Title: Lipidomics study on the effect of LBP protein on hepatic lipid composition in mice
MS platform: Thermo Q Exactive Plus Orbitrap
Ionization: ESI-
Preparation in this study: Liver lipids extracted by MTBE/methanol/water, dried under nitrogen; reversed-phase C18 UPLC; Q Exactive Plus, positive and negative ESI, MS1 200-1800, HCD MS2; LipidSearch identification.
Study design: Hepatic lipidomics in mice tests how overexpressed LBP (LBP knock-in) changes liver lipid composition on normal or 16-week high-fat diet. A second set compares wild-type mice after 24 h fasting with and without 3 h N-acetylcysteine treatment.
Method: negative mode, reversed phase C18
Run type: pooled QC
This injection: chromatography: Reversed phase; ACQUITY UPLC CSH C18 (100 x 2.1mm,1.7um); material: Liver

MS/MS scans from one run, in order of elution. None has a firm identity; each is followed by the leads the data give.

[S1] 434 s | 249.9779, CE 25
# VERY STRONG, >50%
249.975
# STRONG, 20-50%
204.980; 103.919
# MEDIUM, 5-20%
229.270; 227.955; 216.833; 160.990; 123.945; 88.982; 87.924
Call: Reads as inorganic or metal-containing ion. Estimated probability 0.80.

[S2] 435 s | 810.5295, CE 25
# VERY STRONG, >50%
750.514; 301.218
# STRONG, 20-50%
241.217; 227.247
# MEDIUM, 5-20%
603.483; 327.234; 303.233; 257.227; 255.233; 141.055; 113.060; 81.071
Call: The ion is C44H77NO10P-.

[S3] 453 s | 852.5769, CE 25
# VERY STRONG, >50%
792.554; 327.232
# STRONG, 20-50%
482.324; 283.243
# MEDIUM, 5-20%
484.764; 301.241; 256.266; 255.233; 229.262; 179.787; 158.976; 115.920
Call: Likely the lipid PC 38:5 (C46H82NO8P, [M+HCOO]-). Estimated probability 0.84.
Peak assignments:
- 255.233 = C16H31O2-
- 283.243 = C21H31-
- 327.232 = C22H31O2-
- 482.324 = C23H49NO7P-
- 792.554 = C45H79NO8P- (loss of C2H4O2)

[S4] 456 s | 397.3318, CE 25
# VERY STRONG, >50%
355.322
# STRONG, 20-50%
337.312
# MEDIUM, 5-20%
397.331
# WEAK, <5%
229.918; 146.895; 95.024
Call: Best ion formula, uncertain: C24H45O4-. Estimated probability 0.84.
Peak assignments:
- 337.312 = C22H41O2- (loss of C2H4O2)
- 355.322 = C22H43O3- (loss of C2H2O)
- 397.331 = C24H45O4- (precursor)

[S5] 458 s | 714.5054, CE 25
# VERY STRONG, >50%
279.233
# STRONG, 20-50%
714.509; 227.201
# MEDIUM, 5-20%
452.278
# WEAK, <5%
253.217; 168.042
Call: Likely formula C39H74NO8P ([M-H]-, ion C39H73NO8P-). Likely class: Glycerophospholipids. Estimated probability 0.97.
Peak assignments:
- 227.201 = C14H27O2-
- 279.233 = C18H31O2-
- 452.278 = C21H43NO7P-
- 714.509 = C39H73NO8P- (precursor)
Chance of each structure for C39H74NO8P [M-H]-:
- CCCCCC=CCC=CCCCCCCCC(=O)OC(COC(=O)CCCCCCCCCCCCC)COP(=O)(O)OCCN(C)C, p=26%
- CCCCCC=CCC=CCCCCCCCC(=O)OCC(COP(=O)(O)OCCN(C)C)OC(=O)CCCCCCCCCCCCC, p=22%
- none of these, p=52%

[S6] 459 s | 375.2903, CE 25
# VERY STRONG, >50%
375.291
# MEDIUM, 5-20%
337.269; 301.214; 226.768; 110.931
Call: Best ion formula, uncertain: C24H39O3-.

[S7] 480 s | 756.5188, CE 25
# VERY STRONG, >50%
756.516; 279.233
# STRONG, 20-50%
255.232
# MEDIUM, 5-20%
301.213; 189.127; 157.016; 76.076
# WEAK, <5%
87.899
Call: Tentatively CCCCCCC=CC=CCCCCCCCC(=O)OCC(COP(=O)(O)OCCNC(=O)CCCCCCCCC)OC(=O)CCCCCCC or a related isomer (C41H76NO9P, [M-H]-). Likely class: Glycerophospholipids. Estimated probability 0.51.
Peak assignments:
- 189.127 = C13H17O-
- 255.232 = C16H31O2-
- 279.233 = C18H31O2-
- 756.516 = C41H75NO9P- (precursor)

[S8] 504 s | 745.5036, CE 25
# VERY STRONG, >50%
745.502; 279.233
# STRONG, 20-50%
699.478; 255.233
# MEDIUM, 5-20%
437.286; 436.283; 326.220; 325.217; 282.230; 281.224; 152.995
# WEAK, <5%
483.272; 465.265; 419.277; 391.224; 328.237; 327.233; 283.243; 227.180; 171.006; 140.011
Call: Likely the lipid PE O-38:8 (C43H72NO7P, [M-H]-). The selected precursor is its M+1 isotope peak. Estimated probability 0.81.

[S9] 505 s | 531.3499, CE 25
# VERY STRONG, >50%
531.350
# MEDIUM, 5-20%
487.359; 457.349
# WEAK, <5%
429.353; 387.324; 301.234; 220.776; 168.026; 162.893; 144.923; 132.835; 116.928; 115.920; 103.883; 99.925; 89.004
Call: Neutral losses: CO2 to 487.359, C2H2O3 to 457.349. Formula: undetermined. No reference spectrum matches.

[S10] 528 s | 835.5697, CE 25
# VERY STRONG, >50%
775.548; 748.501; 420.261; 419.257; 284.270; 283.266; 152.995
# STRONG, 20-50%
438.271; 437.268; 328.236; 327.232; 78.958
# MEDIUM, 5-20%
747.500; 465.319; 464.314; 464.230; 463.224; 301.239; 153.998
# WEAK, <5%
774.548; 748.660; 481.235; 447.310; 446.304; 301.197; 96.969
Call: The ion is C47H81NO9P-. The selected precursor is its M+1 isotope peak. The spectrum may be mixed.

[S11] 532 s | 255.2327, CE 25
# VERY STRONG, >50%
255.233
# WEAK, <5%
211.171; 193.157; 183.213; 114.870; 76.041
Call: Best ion formula, uncertain: C16H31O2-. May be an in-source fragment.

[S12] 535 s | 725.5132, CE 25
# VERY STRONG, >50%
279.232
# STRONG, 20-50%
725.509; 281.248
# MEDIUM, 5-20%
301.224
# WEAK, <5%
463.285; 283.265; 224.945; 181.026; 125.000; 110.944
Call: Likely formula C41H75O8P ([M-H]-, ion C41H74O8P-). Likely class: Glycerophospholipids. Estimated probability 0.88.
Peak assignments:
- 125.000 = C2H6O4P-
- 279.232 = C18H31O2-
- 281.248 = C18H33O2-
- 725.509 = C41H74O8P- (precursor)
Chance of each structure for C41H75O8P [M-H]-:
- CCCCCC=CCC=CCCCCCCCC(=O)OCC(COP(=O)(O)OCC)OC(=O)CCCCCCCC=CCCCCCCCC (in silico), p=9%
- none of these, p=91%

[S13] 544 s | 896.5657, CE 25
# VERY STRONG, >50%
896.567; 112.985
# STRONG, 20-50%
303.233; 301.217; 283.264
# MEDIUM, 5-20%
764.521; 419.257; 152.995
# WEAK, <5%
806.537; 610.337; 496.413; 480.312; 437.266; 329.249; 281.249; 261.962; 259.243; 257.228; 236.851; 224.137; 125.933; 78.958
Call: Best ion formula, uncertain: C48H83NO12P-. Another ion of the same compound would help confirm this. Estimated probability 0.88.
Peak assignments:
- 152.995 = C3H6O5P-
- 259.243 = C19H31-
- 281.249 = C18H33O2-
- 283.264 = C18H35O2-
- 301.217 = C20H29O2-
- 303.233 = C20H31O2-
- 419.257 = C21H40O6P-
- 437.266 = C21H42O7P-
- 480.312 = C30H42NO4-
- 610.337 = C28H53NO11P-
- 764.521 = C43H75NO8P-
- 896.567 = C48H83NO12P- (precursor)

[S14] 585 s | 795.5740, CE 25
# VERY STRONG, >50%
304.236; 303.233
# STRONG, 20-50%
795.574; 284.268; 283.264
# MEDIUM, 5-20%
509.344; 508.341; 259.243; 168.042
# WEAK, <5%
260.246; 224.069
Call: Tentatively PE-NMe2(18:3(9Z,12Z,15Z)/20:1(11Z)), CCC=CCC=CCC=CCCCCCCCC(=O)OCC(COP(=O)(O)OCCN(C)C)OC(=O)CCCCCCCCCC=CCCCCCCCC or a related isomer (C45H82NO8P, [M-H]-). Likely class: Glycerophospholipids. The selected precursor is its M+1 isotope peak. Estimated probability 0.52.

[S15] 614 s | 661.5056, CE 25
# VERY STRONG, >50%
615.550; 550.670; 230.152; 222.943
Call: Best ion formula, uncertain: C40H69O7-. Some main peaks are unassigned, so the spectrum may be mixed.

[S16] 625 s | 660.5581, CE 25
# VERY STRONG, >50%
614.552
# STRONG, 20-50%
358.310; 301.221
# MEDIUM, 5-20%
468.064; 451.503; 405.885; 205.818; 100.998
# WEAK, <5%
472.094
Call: Best ion formula, uncertain: C41H74NO5-. Likely class: Sphingolipids. Estimated probability 0.80.
Peak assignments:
- 614.552 = C40H72NO3- (loss of CH2O2)

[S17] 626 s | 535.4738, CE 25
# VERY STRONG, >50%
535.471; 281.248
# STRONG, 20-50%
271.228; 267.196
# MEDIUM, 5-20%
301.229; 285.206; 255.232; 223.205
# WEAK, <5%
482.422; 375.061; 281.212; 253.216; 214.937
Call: Likely formula C34H64O4 ([M-H]-, ion C34H63O4-). Likely class: Fatty Acyls. Estimated probability 0.99.
Peak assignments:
- 255.232 = C16H31O2-
- 267.196 = C16H27O3-
- 271.228 = C16H31O3-
- 281.248 = C18H33O2-
- 285.206 = C16H29O4-
- 535.471 = C34H63O4- (precursor)
Chance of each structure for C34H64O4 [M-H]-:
- 2-[(Z)-octadec-9-enoyl]oxyhexadecanoic acid, CCCCCCCCC=CCCCCCCCC(=O)OC(CCCCCCCCCCCCCC)C(=O)O, p=19%
- 3-[(Z)-octadec-9-enoyl]oxyhexadecanoic acid, CCCCCCCCC=CCCCCCCCC(=O)OC(CCCCCCCCCCCCC)CC(=O)O, p=7%
- 16-[(Z)-octadec-9-enoyl]oxyhexadecanoic acid, CCCCCCCCC=CCCCCCCCC(=O)OCCCCCCCCCCCCCCCC(=O)O, p=4%
- 14-[(Z)-octadec-9-enoyl]oxyhexadecanoic acid, CCCCCCCCC=CCCCCCCCC(=O)OC(CC)CCCCCCCCCCCCC(=O)O, p=3%
- none of these, p=67%

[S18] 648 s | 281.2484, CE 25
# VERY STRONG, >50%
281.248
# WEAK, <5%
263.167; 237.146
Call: Best ion formula, uncertain: C18H33O2-. This scan alone may not settle the call.

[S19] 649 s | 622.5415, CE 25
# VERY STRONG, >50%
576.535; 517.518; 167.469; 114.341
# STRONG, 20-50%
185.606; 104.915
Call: The ion is C38H72NO5-. Some main peaks are unassigned, so the spectrum may be mixed.
